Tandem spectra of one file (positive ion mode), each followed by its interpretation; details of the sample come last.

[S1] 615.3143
m/z:615.316, abundance:596, annotation:C33H44N4NaO6+ (precursor); m/z:492.247, abundance:116; m/z:491.238, abundance:167, annotation:C28H36NaO6+; m/z:490.232, abundance:268; m/z:367.160, abundance:123; m/z:366.154, abundance:337; m/z:365.147, abundance:208; m/z:327.168, abundance:93; m/z:326.156, abundance:49; m/z:325.152, abundance:254; m/z:322.164, abundance:82; m/z:321.160, abundance:73; m/z:315.168, abundance:144; m/z:314.155, abundance:73; m/z:313.151, abundance:249; m/z:307.142, abundance:70; m/z:281.161, abundance:80; m/z:279.147, abundance:61; m/z:278.177, abundance:43; m/z:255.186, abundance:47, annotation:C17H23N2+; m/z:227.155, abundance:50, annotation:C15H19N2+; m/z:203.087, abundance:118; m/z:202.084, abundance:1000, annotation:C10H13NNaO2+; m/z:190.084, abundance:376, annotation:C9H13NNaO2+; m/z:189.077, abundance:85; m/z:188.068, abundance:44, annotation:C9H11NNaO2+; m/z:158.095, abundance:62, annotation:C9H13NNa+; m/z:156.078, abundance:48, annotation:C9H11NNa+; m/z:148.073, abundance:273, annotation:C7H11NNaO+; m/z:146.058, abundance:132, annotation:C7H9NNaO+; m/z:120.081, abundance:127; m/z:110.072, abundance:44, annotation:C5H8N3+; m/z:89.060, abundance:64; m/z:86.097, abundance:297, annotation:C5H12N+; m/z:72.081, abundance:83, annotation:C4H10N+; m/z:70.066, abundance:189, annotation:C4H8N+
Assignment: [M+Na]+ of C33H44N4O6; best candidate, uncertain: Urobilinogen, CCC1=C(C)C(Cc2[nH]c(Cc3[nH]c(CC4NC(=O)C(C)=C4CC)c(C)c3CCC(=O)O)c(CCC(=O)O)c2C)NC1=O. Likely class: Tetrapyrroles and derivatives. RT 3.2 min.
Possible structures for C33H44N4O6 [M+Na]+ (probability): 0.63 Urobilinogen, CCC1=C(C)C(Cc2[nH]c(Cc3[nH]c(CC4NC(=O)C(C)=C4CC)c(C)c3CCC(=O)O)c(CCC(=O)O)c2C)NC1=O | 0.04 CCC1=C(C)C(Cc2[nH]c(Cc3[nH]c(CC4NC(=O)C(CC)=C4C)c(C)c3CCC(=O)O)c(CCC(=O)O)c2C)NC1=O | 0.33 none of these

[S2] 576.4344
m/z:576.438, abundance:1000, annotation:C33H58N3O5+ (precursor); m/z:559.428, abundance:18; m/z:558.423, abundance:23, annotation:C33H56N3O4+; m/z:543.948, abundance:17; m/z:447.333, abundance:92; m/z:446.326, abundance:296, annotation:C27H44NO4+; m/z:428.317, abundance:65, annotation:C27H42NO3+; m/z:254.256, abundance:17; m/z:229.155, abundance:36, annotation:C11H21N2O3+; m/z:213.123, abundance:28, annotation:C10H17N2O3+; m/z:188.177, abundance:30; m/z:177.055, abundance:39, annotation:C10H9O3+; m/z:171.150, abundance:27, annotation:C9H19N2O+; m/z:159.091, abundance:47, annotation:C10H11N2+; m/z:157.133, abundance:18, annotation:C8H17N2O+; m/z:137.060, abundance:32, annotation:C8H9O2+; m/z:136.076, abundance:35, annotation:C8H10NO+; m/z:132.877, abundance:16; m/z:120.081, abundance:166; m/z:116.071, abundance:137, annotation:C5H10NO2+; m/z:114.091, abundance:33, annotation:C6H12NO+; m/z:112.076, abundance:17; m/z:110.071, abundance:57, annotation:C5H8N3+; m/z:104.053, abundance:20; m/z:101.071, abundance:22, annotation:C4H9N2O+; m/z:100.076, abundance:279, annotation:C5H10NO+; m/z:89.060, abundance:31; m/z:87.100, abundance:26; m/z:87.044, abundance:16, annotation:C4H7O2+; m/z:86.097, abundance:400, annotation:C5H12N+; m/z:84.081, abundance:28, annotation:C5H10N+; m/z:84.045, abundance:33, annotation:C4H6NO+; m/z:74.061, abundance:17, annotation:C3H8NO+; m/z:72.081, abundance:214, annotation:C4H10N+; m/z:70.066, abundance:342, annotation:C4H8N+; m/z:69.070, abundance:22, annotation:C5H9+
Assignment: Best ion formula, uncertain: C33H58N3O5+. RT 3.2 min.
Possible structures for C33H57N3O5 [M+H]+ (probability): 0.12 CC(=O)NCCCCNCCCNC(=O)CCC(C)C1CCC2C3C(O)CC4CC(O)CCC4(C)C3CC(=O)C12C (in silico) | 0.88 none of these

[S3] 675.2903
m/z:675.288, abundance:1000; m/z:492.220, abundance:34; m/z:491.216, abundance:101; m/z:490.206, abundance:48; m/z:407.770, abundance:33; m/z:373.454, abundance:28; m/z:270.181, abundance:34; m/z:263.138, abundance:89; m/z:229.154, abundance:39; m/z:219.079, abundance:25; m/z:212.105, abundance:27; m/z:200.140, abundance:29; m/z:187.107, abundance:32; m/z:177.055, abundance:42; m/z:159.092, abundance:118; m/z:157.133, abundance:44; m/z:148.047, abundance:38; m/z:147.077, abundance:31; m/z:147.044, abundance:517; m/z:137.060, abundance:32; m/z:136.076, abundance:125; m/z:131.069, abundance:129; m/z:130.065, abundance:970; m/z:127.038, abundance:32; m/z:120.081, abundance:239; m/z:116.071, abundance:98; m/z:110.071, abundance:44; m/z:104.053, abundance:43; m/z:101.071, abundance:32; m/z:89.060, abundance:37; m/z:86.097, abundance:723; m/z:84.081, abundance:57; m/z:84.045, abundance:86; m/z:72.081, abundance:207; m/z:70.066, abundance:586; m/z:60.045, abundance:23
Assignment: Fragments with one fitting formula: 130.065 C9H8N+, 116.071 C5H10NO2+, 86.097 C5H12N+, 84.081 C5H10N+, 84.045 C4H6NO+, 72.081 C4H10N+, 70.066 C4H8N+. No confident formula. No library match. RT 3.2 min.

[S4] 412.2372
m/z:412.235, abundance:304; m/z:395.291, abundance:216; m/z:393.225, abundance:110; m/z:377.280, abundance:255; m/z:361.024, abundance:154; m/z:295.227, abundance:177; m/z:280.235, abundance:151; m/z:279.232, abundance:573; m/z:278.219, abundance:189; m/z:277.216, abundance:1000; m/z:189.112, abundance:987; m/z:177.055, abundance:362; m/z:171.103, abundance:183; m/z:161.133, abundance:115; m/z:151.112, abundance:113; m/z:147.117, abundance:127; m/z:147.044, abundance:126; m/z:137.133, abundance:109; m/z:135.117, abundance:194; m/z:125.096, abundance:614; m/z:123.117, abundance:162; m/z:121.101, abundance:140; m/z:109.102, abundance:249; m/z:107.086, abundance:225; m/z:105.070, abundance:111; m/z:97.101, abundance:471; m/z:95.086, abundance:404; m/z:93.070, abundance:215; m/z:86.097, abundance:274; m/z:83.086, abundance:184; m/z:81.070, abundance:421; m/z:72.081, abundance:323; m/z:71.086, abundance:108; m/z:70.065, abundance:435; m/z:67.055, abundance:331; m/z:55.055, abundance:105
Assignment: Fragments with one fitting formula: 161.133 C12H17+, 147.117 C11H15+, 137.133 C10H17+, 135.117 C10H15+, 123.117 C9H15+, 121.101 C9H13+, 109.102 C8H13+, 107.086 C8H11+, 105.070 C8H9+, 97.101 C7H13+, 95.086 C7H11+, 93.070 C7H9+, 86.097 C5H12N+, 83.086 C6H11+, 81.070 C6H9+, 72.081 C4H10N+, 71.086 C5H11+, 70.065 C4H8N+, 67.055 C5H7+, 55.055 C4H7+. No confident formula. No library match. RT 3.3 min.

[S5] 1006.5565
m/z:780.609, abundance:28; m/z:552.157, abundance:23; m/z:512.307, abundance:27; m/z:495.260, abundance:43; m/z:424.226, abundance:31; m/z:399.224, abundance:162; m/z:351.208, abundance:26; m/z:348.192, abundance:34; m/z:332.198, abundance:95; m/z:312.145, abundance:23; m/z:311.138, abundance:205; m/z:284.147, abundance:28; m/z:283.144, abundance:260, annotation:C17H19N2O2+; m/z:279.098, abundance:34; m/z:261.160, abundance:107, annotation:C15H21N2O2+; m/z:248.139, abundance:37; m/z:233.165, abundance:43, annotation:C14H21N2O+; m/z:233.131, abundance:23; m/z:217.134, abundance:27; m/z:211.144, abundance:23; m/z:204.106, abundance:42; m/z:203.103, abundance:1000; m/z:197.129, abundance:108, annotation:C10H17N2O2+; m/z:185.128, abundance:121, annotation:C9H17N2O2+; m/z:173.092, abundance:39; m/z:169.134, abundance:121, annotation:C9H17N2O+; m/z:159.092, abundance:45, annotation:C10H11N2+; m/z:157.134, abundance:89, annotation:C8H17N2O+; m/z:136.076, abundance:438, annotation:C8H10NO+; m/z:120.081, abundance:209; m/z:101.071, abundance:27; m/z:86.097, abundance:433, annotation:C5H12N+; m/z:84.081, abundance:24; m/z:84.045, abundance:41, annotation:C4H6NO+; m/z:72.081, abundance:111, annotation:C4H10N+; m/z:70.066, abundance:729, annotation:C4H8N+
Assignment: Best ion formula, uncertain: C51H76N9O12+. A better scan would help confirm this. RT 3.3 min.

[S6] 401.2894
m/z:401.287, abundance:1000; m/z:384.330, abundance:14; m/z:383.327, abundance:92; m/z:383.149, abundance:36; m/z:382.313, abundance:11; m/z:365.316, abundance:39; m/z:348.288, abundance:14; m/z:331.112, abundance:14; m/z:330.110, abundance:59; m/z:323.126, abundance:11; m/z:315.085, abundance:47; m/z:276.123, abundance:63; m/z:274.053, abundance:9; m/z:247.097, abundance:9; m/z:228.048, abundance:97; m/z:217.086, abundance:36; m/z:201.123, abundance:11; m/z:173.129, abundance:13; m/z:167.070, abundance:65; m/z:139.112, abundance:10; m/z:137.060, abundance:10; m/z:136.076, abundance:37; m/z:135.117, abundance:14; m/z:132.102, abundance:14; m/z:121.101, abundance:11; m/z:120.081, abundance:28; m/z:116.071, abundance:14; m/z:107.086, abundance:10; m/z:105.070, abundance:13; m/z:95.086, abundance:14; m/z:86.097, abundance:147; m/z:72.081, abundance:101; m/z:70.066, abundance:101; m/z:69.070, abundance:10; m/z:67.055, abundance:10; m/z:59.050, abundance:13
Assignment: Fragments with one fitting formula: 135.117 C10H15+, 121.101 C9H13+, 116.071 C5H10NO2+, 107.086 C8H11+, 105.070 C8H9+, 95.086 C7H11+, 86.097 C5H12N+, 72.081 C4H10N+, 70.066 C4H8N+, 69.070 C5H9+, 67.055 C5H7+, 59.050 C3H7O+. No confident formula. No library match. RT 3.3 min.

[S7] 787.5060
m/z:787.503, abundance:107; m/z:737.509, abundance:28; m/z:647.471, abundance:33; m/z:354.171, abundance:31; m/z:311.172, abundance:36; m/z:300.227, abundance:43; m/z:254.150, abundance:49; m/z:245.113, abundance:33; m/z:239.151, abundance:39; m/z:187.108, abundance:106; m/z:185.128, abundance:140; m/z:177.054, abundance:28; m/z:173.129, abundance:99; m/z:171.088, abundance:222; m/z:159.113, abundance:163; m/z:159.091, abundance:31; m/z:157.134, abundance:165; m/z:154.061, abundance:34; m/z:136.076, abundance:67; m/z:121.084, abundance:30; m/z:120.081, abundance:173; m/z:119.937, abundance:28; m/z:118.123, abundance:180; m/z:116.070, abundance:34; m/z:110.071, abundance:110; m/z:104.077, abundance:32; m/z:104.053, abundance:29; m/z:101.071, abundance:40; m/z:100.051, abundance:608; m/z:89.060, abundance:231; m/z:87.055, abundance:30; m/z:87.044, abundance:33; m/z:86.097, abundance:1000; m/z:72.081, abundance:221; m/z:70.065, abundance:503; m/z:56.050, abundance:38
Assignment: Fragments with one fitting formula: 118.123 C6H16NO+, 89.060 C4H9O2+, 86.097 C5H12N+, 72.081 C4H10N+, 70.065 C4H8N+. No confident formula. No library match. RT 3.3 min.

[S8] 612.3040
m/z:612.304, abundance:1000, annotation:C34H43N3NaO6+ (precursor); m/z:365.148, abundance:247; m/z:351.154, abundance:40; m/z:323.158, abundance:43; m/z:313.151, abundance:24; m/z:263.138, abundance:125; m/z:229.154, abundance:43; m/z:211.144, abundance:31; m/z:210.076, abundance:137, annotation:C10H12NO4+; m/z:202.084, abundance:51, annotation:C10H13NNaO2+; m/z:181.050, abundance:45, annotation:C9H9O4+; m/z:177.054, abundance:41, annotation:C10H9O3+; m/z:167.071, abundance:45, annotation:C9H11O3+; m/z:161.059, abundance:23; m/z:159.092, abundance:53, annotation:C10H11N2+; m/z:156.078, abundance:27; m/z:137.059, abundance:34, annotation:C8H9O2+; m/z:136.076, abundance:93, annotation:C8H10NO+; m/z:133.101, abundance:23; m/z:133.086, abundance:93; m/z:129.067, abundance:31; m/z:120.081, abundance:260; m/z:116.071, abundance:159, annotation:C5H10NO2+; m/z:110.071, abundance:90, annotation:C5H8N3+; m/z:101.071, abundance:27, annotation:C4H9N2O+; m/z:101.059, abundance:34, annotation:C5H9O2+; m/z:89.060, abundance:149; m/z:87.044, abundance:23; m/z:86.097, abundance:596, annotation:C5H12N+; m/z:84.081, abundance:27, annotation:C5H10N+; m/z:84.044, abundance:114, annotation:C4H6NO+; m/z:72.081, abundance:112, annotation:C4H10N+; m/z:70.066, abundance:613, annotation:C4H8N+; m/z:69.071, abundance:27, annotation:C5H9+; m/z:67.016, abundance:22; m/z:66.964, abundance:21
Assignment: C34H43N3NaO6+; most likely C34H43N3O6 as [M+Na]+. No structure assigned. Another ion of the same compound would help confirm this. RT 3.3 min.

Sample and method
Species: Mus musculus
Mass spectrometer: Q Exactive
This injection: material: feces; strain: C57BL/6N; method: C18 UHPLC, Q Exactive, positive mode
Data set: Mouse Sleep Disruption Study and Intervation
